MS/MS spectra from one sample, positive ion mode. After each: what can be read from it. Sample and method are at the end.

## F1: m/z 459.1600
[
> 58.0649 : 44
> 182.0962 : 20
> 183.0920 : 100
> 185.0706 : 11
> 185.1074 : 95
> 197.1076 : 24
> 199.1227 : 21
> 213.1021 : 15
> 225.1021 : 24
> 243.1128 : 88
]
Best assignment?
Fragments with one fitting formula: 58.0649 C3H8N+. Candidate ion formulas, none certain: C19H27N2O11+ (score 0.42, explains 93%). Eluted at 385 s.

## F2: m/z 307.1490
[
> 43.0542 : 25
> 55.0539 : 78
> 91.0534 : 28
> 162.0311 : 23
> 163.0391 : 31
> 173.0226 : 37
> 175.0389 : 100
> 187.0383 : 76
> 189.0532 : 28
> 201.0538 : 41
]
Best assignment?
Best ion formula, uncertain: C15H24NaO5+. This spectrum alone may not be enough to confirm it. Eluted at 383 s.

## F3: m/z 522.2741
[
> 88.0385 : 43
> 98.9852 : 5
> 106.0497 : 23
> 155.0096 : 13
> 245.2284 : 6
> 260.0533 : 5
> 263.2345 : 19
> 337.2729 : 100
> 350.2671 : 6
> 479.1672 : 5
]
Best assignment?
Fragments with one fitting formula: 106.0497 C3H8NO3+, 88.0385 C3H6NO2+. Eluted at 395 s.

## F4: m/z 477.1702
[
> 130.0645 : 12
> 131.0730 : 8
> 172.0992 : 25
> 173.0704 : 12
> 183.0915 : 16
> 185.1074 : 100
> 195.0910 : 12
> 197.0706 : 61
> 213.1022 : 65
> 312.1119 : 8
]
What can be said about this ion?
Fragments with one fitting formula: 130.0645 C9H8N+. Candidate ion formulas, none certain: C19H29N2O12+ (score 0.25, explains 100%). Eluted at 394 s.

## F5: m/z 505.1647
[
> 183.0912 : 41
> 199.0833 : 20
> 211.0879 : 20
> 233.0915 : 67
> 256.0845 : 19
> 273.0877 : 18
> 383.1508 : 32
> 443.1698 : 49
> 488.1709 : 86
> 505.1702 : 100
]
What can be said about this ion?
Not annotated. Eluted at 396 s.

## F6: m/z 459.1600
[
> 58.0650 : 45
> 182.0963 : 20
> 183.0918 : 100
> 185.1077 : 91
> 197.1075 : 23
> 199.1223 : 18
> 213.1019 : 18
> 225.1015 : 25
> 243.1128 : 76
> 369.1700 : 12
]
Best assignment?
Fragments with one fitting formula: 58.0650 C3H8N+. Candidate ion formulas, none certain: C19H27N2O11+ (score 0.39, explains 96%). Eluted at 390 s.

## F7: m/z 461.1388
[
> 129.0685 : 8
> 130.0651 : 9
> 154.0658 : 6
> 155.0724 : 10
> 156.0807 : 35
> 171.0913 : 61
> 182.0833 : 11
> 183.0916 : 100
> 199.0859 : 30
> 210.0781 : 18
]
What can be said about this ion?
Fragments with one fitting formula: 171.0913 C11H11N2+, 156.0807 C11H10N+, 130.0651 C9H8N+. Candidate ion formulas, none certain: C18H25N2O12+ (score 0.35, explains 96%). Eluted at 401 s.

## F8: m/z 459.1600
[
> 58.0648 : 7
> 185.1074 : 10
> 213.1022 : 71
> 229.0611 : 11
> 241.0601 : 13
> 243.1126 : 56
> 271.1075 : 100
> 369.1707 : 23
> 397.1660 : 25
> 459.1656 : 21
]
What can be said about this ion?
Fragments with one fitting formula: 58.0648 C3H8N+. Candidate ion formulas, none certain: C20H31N2O6S2+ (score 0.10, explains 92%). Eluted at 389 s.

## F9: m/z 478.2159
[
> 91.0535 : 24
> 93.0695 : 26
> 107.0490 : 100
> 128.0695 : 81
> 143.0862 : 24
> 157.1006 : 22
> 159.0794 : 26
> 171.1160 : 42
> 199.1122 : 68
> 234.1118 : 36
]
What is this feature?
Fragments with one fitting formula: 171.1160 C13H15+, 157.1006 C12H13+, 143.0862 C11H11+, 93.0695 C7H9+, 91.0535 C7H7+. Commonly read as 91.0535 (benzyl or tropylium), though other structures fit. Candidate ion formulas, none certain: C23H32N3O8+ (score 0.15, explains 93%). Eluted at 384 s.

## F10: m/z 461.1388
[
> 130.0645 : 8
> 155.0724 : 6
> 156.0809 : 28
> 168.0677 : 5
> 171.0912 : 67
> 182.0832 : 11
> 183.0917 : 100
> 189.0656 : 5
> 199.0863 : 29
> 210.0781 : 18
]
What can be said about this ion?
Fragments with one fitting formula: 171.0912 C11H11N2+, 156.0809 C11H10N+, 130.0645 C9H8N+. Candidate ion formulas, none certain: C18H25N2O12+ (score 0.28, explains 100%). Eluted at 400 s.

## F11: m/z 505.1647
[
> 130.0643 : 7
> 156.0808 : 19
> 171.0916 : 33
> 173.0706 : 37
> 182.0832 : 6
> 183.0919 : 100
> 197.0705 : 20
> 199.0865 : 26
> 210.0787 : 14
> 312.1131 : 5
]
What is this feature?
Fragments with one fitting formula: 156.0808 C11H10N+, 130.0643 C9H8N+. Candidate ion formulas, none certain: C20H29N2O13+ (score 0.19, explains 97%). Eluted at 388 s.

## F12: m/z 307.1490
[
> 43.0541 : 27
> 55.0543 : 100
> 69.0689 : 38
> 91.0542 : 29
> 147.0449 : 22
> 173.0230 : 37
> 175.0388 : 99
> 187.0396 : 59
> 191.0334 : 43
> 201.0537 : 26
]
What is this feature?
Best ion formula, uncertain: C15H24NaO5+. This spectrum alone may not be enough to confirm it. Confidence 0.61. Eluted at 399 s.
Peaks: 147.0449 C9H7O2+; 91.0542 C7H7+; 69.0689 C5H9+; 55.0543 C4H7+; 43.0541 C3H7+

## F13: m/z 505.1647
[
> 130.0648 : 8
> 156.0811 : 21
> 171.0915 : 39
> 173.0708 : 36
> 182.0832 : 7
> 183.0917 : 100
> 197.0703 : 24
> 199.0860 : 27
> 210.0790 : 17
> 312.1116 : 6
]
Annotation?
Fragments with one fitting formula: 156.0811 C11H10N+, 130.0648 C9H8N+. Candidate ion formulas, none certain: C20H29N2O13+ (score 0.20, explains 97%). Eluted at 390 s.

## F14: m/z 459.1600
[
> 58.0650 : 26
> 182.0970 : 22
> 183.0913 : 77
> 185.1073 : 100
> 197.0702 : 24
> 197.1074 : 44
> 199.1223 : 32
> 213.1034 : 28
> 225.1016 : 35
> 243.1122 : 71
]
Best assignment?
Fragments with one fitting formula: 58.0650 C3H8N+. Candidate ion formulas, none certain: C19H27N2O11+ (score 0.42, explains 92%). Eluted at 395 s.

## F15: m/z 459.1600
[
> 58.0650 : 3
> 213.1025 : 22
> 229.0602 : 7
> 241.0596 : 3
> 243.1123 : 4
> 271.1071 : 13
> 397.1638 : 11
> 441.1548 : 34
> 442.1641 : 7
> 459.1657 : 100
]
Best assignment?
Likely metal adduct ion. Confidence 0.56. Eluted at 395 s.

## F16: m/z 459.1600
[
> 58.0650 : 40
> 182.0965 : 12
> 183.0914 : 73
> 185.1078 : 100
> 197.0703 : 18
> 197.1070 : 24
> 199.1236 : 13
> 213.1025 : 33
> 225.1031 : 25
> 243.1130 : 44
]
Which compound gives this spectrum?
Fragments with one fitting formula: 58.0650 C3H8N+. Candidate ion formulas, none certain: C19H27N2O11+ (score 0.43, explains 92%). Eluted at 394 s.

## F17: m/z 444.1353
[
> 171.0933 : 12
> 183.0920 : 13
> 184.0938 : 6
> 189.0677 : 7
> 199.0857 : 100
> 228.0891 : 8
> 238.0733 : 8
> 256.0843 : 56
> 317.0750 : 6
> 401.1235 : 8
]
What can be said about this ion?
Candidate ion formulas, none certain: C19H21F3N3O6+ (score 0.20, explains 92%); C22H20F2N3O5+ (score 0.17, explains 88%). Eluted at 399 s.

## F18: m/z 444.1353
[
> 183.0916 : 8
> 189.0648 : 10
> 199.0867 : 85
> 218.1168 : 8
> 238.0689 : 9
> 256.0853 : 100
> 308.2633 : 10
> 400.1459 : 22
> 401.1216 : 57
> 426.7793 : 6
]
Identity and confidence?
Neutral losses: CO2 to 400.1459. Eluted at 399 s.

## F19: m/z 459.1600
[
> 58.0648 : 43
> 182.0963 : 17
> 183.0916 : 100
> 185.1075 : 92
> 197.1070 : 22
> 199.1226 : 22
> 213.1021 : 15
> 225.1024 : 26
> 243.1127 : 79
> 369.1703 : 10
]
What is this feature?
Fragments with one fitting formula: 58.0648 C3H8N+. Candidate ion formulas, none certain: C19H27N2O11+ (score 0.45, explains 94%). Eluted at 389 s.

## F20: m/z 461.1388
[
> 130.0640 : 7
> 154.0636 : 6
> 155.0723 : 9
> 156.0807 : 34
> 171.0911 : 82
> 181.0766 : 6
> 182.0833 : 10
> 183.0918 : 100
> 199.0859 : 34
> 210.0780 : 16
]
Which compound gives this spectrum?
Fragments with one fitting formula: 171.0911 C11H11N2+, 156.0807 C11H10N+. Candidate ion formulas, none certain: C18H25N2O12+ (score 0.33, explains 96%). Eluted at 398 s.

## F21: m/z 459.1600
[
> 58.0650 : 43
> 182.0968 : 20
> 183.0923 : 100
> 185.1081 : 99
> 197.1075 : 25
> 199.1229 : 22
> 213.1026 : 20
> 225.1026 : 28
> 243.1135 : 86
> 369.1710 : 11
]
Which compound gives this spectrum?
Fragments with one fitting formula: 58.0650 C3H8N+. Eluted at 386 s.

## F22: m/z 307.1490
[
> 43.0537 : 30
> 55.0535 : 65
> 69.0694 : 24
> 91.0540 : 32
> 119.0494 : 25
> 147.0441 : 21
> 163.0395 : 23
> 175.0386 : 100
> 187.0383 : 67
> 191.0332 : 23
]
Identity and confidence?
Fragments with one fitting formula: 91.0540 C7H7+, 69.0694 C5H9+, 55.0535 C4H7+, 43.0537 C3H7+. Commonly read as 91.0540 (benzyl or tropylium), though other structures fit. Eluted at 395 s.

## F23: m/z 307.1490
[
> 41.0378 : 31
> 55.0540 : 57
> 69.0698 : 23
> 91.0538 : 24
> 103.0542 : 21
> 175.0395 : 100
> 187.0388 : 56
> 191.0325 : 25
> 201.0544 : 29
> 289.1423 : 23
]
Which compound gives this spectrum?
Fragments with one fitting formula: 103.0542 C8H7+, 91.0538 C7H7+, 69.0698 C5H9+, 55.0540 C4H7+, 41.0378 C3H5+. Commonly read as 91.0538 (benzyl or tropylium), though other structures fit. Eluted at 391 s.

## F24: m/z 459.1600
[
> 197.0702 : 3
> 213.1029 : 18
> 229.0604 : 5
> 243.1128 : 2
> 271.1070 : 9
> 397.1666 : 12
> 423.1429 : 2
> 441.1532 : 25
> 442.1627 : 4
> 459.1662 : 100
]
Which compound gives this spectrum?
Likely metal adduct ion. Confidence 0.56. Eluted at 393 s.

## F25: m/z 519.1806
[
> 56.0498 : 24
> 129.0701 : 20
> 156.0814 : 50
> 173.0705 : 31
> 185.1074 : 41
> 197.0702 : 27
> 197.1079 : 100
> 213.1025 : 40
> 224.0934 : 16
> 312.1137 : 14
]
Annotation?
Fragments with one fitting formula: 156.0814 C11H10N+, 129.0701 C10H9+, 56.0498 C3H6N+. Candidate ion formulas, none certain: C21H31N2O13+ (score 0.09, explains 100%). Eluted at 400 s.

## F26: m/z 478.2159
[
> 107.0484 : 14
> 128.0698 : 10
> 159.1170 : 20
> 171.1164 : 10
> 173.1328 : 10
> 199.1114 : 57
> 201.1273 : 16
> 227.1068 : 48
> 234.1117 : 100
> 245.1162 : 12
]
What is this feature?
Candidate ion formulas, none certain: C23H32N3O8+ (score 0.52, explains 93%). The first would be C23H31N3O8 as [M+H]+. Assuming C23H32N3O8+: main product ions: 245.1162 C15H17O3+, 234.1117 C13H16NO3+, 227.1068 C15H15O2+, 201.1273 C14H17O+, 199.1114 C14H15O+, 173.1328 C13H17+, 171.1164 C13H15+, 159.1170 C12H15+, 128.0698 C6H10NO2+, 107.0484 C7H7O+. Eluted at 384 s.

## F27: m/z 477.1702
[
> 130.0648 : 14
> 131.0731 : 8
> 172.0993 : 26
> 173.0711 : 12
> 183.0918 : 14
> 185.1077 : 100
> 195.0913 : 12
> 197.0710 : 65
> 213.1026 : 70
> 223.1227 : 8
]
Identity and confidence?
Fragments with one fitting formula: 130.0648 C9H8N+. Candidate ion formulas, none certain: C19H29N2O12+ (score 0.27, explains 100%). Eluted at 393 s.

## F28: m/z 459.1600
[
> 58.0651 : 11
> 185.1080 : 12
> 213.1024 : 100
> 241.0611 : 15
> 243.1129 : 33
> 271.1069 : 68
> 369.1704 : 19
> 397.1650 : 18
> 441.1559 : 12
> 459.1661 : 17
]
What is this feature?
Fragments with one fitting formula: 58.0651 C3H8N+. Candidate ion formulas, none certain: C20H31N2O6S2+ (score 0.14, explains 95%). Eluted at 393 s.

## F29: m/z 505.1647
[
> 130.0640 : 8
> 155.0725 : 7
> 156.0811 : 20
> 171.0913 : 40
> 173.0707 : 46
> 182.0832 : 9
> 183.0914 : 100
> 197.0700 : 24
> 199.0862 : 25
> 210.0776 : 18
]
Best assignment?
Fragments with one fitting formula: 171.0913 C11H11N2+, 156.0811 C11H10N+. Candidate ion formulas, none certain: C20H29N2O13+ (score 0.22, explains 97%). Eluted at 392 s.

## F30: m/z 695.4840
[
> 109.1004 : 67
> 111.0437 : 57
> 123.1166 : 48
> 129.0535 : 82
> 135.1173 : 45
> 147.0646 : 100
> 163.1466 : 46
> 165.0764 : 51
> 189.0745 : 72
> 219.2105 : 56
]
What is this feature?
Fragments with one fitting formula: 135.1173 C10H15+, 123.1166 C9H15+, 109.1004 C8H13+. Candidate ion formulas, none certain: C43H67O7+ (score 0.12, explains 95%). Eluted at 382 s.

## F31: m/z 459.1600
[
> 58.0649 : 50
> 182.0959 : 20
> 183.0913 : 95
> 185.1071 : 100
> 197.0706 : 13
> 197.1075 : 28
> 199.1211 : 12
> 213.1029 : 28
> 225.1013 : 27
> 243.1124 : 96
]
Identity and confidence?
Fragments with one fitting formula: 58.0649 C3H8N+. Candidate ion formulas, none certain: C19H27N2O11+ (score 0.34, explains 96%). Eluted at 392 s.

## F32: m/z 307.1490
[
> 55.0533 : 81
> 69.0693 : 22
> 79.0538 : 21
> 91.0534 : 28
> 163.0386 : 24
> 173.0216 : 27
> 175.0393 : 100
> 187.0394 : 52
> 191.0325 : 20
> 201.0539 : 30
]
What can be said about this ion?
Fragments with one fitting formula: 91.0534 C7H7+, 79.0538 C6H7+, 69.0693 C5H9+, 55.0533 C4H7+. Commonly read as 91.0534 (benzyl or tropylium), though other structures fit. Eluted at 380 s.

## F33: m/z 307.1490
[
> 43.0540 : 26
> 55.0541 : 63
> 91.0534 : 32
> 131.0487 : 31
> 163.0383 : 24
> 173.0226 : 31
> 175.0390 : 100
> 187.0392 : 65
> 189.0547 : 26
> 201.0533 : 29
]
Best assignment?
Fragments with one fitting formula: 91.0534 C7H7+, 55.0541 C4H7+, 43.0540 C3H7+. Commonly read as 91.0534 (benzyl or tropylium), though other structures fit. Eluted at 381 s.

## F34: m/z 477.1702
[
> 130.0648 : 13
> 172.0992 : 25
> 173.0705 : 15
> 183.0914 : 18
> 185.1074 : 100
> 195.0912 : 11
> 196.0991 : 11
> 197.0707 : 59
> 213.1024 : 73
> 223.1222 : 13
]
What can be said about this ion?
Fragments with one fitting formula: 130.0648 C9H8N+. Candidate ion formulas, none certain: C19H29N2O12+ (score 0.27, explains 100%). Eluted at 396 s.

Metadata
Organism: Penicillium atrosanguineum
MS platform: 6545 Q-TOF LC/MS
Preparation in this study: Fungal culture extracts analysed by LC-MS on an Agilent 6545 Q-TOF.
Project: Phoenicin switch: Penicillium atrosanguineum on various growth media
Tags: Penicillium, atrosanguineum, carbon-sources
